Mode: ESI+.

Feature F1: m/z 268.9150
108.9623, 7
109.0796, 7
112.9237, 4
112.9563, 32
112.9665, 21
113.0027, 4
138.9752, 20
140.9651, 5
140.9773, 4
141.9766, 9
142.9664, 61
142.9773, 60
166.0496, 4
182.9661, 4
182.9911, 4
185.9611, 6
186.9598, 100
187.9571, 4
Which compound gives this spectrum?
Reads as inorganic or metal-containing ion. Estimated probability 0.65. Retention time: 0.4 min.

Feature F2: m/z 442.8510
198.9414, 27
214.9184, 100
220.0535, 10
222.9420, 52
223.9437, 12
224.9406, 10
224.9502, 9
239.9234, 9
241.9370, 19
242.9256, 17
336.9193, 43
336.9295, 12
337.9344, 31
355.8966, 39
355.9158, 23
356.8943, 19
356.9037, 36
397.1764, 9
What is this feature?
Reads as inorganic or metal-containing ion. Estimated probability 0.65. Retention time: 0.4 min.

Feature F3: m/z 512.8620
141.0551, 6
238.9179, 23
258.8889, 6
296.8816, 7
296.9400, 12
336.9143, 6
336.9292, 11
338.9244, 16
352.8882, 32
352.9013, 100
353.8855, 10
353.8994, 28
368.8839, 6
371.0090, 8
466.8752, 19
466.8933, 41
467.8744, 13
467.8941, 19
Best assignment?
Reads as inorganic or metal-containing ion. Estimated probability 0.65. Retention time: 0.4 min.

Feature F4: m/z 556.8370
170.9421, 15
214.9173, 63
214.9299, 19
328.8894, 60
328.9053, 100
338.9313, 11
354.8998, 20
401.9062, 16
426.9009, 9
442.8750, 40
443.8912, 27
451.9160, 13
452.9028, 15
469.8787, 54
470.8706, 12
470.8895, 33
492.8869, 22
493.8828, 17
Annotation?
Reads as inorganic or metal-containing ion. Estimated probability 0.65. Retention time: 0.4 min.

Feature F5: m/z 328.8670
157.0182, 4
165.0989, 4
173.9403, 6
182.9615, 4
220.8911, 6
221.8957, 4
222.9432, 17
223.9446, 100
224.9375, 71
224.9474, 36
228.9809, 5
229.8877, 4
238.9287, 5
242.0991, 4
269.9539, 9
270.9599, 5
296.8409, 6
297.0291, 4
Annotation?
Reads as inorganic or metal-containing ion. Estimated probability 0.65. Retention time: 0.4 min.

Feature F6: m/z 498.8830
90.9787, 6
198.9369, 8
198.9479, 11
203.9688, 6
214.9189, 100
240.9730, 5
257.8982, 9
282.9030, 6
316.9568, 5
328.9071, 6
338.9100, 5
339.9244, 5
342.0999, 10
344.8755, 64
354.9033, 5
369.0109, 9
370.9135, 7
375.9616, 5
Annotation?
Reads as inorganic or metal-containing ion. Estimated probability 0.65. Retention time: 0.4 min.

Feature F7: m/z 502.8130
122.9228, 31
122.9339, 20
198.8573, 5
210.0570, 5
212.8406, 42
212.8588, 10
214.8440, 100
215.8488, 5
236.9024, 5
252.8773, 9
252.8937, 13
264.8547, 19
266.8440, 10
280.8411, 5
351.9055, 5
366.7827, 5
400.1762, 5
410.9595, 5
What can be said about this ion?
Reads as inorganic or metal-containing ion. Estimated probability 0.65. Retention time: 0.4 min.

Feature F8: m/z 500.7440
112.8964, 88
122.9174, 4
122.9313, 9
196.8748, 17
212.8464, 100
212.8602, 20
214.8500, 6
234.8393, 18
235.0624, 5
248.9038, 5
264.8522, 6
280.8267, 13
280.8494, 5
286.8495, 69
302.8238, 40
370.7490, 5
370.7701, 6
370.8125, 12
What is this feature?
Reads as inorganic or metal-containing ion. Estimated probability 0.65. Retention time: 0.4 min.

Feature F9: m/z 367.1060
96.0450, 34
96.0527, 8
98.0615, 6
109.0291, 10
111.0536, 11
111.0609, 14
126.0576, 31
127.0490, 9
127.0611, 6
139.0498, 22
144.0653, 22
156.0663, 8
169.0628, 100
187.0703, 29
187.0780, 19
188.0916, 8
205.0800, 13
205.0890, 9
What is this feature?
Best ion formula, uncertain: C17H20ClN2O5+. Estimated probability 0.58. Retention time: 0.5 min.
Candidates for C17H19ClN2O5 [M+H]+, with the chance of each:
- CCOC(=O)C1=C(COC(=O)Cc2ccc(Cl)cc2)NC(=O)NC1C: 18%
- not listed: 82%
Fragment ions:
- 205.0800 C7H13N2O5+
- 188.0916 C8H14NO4+
- 187.0703 C7H11N2O4+
- 169.0628 C6H14ClO3+
- 156.0663 C7H10NO3+
- 144.0653 C6H10NO3+
- 139.0498 C6H7N2O2+
- 127.0490 C5H7N2O2+
- 109.0291 C6H5O2+
- 98.0615 C5H8NO+
- 96.0450 C5H6NO+

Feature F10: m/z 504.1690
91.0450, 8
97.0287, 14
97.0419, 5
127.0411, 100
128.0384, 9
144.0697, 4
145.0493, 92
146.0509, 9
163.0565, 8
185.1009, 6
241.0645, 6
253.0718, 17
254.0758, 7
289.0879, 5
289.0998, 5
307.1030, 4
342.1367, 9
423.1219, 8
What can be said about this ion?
Best ion formula, uncertain: C21H30NO13+. Estimated probability 0.67. Retention time: 0.5 min.
Fragment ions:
- 307.1030 C12H19O9+
- 253.0718 C12H13O6+
- 145.0493 C6H9O4+
- 97.0287 C5H5O2+

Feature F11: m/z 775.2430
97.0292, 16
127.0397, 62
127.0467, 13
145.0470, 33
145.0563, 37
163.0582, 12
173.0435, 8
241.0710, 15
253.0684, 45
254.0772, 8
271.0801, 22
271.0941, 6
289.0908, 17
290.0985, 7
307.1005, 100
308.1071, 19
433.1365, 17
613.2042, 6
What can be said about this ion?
Best ion formula, uncertain: C35H44NaO18+. Estimated probability 0.84. Retention time: 2.0 min.
Fragment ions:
- 433.1365 C18H25O12+
- 241.0710 C11H13O6+
- 145.0470 C4H10NaO4+
- 127.0397 C6H7O3+
- 97.0292 C5H5O2+

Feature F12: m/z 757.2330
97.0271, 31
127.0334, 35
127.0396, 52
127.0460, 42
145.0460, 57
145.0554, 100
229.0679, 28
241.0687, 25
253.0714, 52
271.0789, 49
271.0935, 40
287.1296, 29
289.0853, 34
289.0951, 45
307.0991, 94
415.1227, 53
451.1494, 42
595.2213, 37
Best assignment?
Best ion formula, uncertain: C35H42NaO17+. This ion alone may not settle the call. Estimated probability 0.75. Retention time: 2.0 min.
Fragment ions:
- 451.1494 C27H24NaO5+
- 287.1296 C17H19O4+
- 271.0935 C14H16NaO4+
- 253.0714 C12H13O6+
- 229.0679 C8H14NaO6+
- 145.0460 C4H10NaO4+
- 127.0396 C6H7O3+

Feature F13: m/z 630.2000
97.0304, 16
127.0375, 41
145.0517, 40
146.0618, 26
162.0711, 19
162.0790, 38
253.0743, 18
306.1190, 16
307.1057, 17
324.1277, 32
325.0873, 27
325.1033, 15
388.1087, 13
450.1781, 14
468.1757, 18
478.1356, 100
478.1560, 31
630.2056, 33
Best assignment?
Best ion formula, uncertain: C27H36NO16+. Estimated probability 0.60. Retention time: 2.1 min.
Fragment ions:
- 630.2056 precursor
- 478.1560 C19H28NO13+
- 468.1757 C18H30NO13+
- 388.1087 C12H22NO13+
- 325.0873 C22H13O3+
- 324.1277 C12H22NO9+
- 306.1190 C12H20NO8+
- 127.0375 C6H7O3+

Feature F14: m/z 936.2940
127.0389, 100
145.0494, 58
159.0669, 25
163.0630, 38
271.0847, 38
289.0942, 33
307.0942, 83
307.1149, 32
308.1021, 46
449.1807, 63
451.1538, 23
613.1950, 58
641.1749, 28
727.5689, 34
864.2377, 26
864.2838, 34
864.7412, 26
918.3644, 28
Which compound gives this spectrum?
Best ion formula, uncertain: C39H54NO25+. Estimated probability 0.62. Retention time: 2.3 min.
Fragment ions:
- 864.2838 C36H50NO23+ (C3H4O2 lost)
- 864.2377 C35H46NO24+ (C4H8O lost)
- 613.1950 C24H37O18+
- 451.1538 C29H23O5+
- 449.1807 C23H29O9+
- 307.1149 C16H19O6+
- 307.0942 C19H15O4+
- 145.0494 C6H9O4+
- 127.0389 C6H7O3+

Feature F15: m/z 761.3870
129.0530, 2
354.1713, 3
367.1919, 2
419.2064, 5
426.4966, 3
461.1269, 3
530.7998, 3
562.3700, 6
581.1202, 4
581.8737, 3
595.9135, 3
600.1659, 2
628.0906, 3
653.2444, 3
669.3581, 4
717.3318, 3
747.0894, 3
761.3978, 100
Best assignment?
Best ion formula, uncertain: C32H66KO17+. This ion alone may not settle the call. Retention time: 4.9 min.

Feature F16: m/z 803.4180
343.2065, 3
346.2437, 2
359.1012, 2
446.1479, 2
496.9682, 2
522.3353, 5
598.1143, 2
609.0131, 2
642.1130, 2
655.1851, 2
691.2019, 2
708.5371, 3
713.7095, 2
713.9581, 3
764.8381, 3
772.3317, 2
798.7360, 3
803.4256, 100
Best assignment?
Best ion formula, uncertain: C41H64NaO14+. Retention time: 5.0 min.

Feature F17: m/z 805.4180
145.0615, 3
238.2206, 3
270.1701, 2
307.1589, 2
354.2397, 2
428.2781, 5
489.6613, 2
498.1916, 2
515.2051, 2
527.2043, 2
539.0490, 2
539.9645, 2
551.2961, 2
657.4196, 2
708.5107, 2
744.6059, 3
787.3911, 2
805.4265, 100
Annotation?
Best ion formula, uncertain: C34H70KO18+. This ion alone may not settle the call. Retention time: 5.0 min.

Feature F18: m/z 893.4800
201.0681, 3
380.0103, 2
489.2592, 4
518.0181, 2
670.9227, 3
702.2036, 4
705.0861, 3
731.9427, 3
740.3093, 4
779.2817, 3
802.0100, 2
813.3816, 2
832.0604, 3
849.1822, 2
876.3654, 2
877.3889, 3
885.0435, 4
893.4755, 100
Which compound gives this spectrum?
Best ion formula, uncertain: C38H78KO20+. This ion alone may not settle the call. Retention time: 5.2 min.

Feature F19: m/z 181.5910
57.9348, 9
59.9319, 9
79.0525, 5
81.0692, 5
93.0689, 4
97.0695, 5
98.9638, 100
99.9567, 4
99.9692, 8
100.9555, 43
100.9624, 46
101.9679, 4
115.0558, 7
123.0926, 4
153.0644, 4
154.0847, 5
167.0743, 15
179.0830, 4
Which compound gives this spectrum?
Reads as inorganic or metal-containing ion. Estimated probability 0.80. Retention time: 10.5 min.

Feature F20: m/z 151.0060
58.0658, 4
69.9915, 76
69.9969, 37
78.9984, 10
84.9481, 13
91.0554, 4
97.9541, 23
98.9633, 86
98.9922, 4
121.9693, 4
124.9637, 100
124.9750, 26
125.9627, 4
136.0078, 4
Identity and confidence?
Reads as inorganic or metal-containing ion. Estimated probability 0.80. Retention time: 10.9 min.

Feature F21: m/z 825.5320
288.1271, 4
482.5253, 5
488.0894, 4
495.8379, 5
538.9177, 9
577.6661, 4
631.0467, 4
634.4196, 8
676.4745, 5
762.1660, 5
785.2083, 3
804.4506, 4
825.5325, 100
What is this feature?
Best ion formula, uncertain: C40H82KO14+. This ion alone may not settle the call. Retention time: 11.6 min.

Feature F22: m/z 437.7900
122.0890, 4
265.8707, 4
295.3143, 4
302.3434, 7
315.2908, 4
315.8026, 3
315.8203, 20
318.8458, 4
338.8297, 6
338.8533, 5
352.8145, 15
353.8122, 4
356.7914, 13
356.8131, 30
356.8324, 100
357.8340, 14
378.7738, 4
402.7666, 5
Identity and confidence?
Reads as inorganic or metal-containing ion. Estimated probability 0.65. Retention time: 16.6 min.

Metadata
Source given for the study: cover crops
Preparation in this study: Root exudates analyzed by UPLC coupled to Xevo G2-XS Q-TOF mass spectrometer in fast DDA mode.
Material: root exudate
Study: CoverCrop RootExudates LCMS/MS DDA
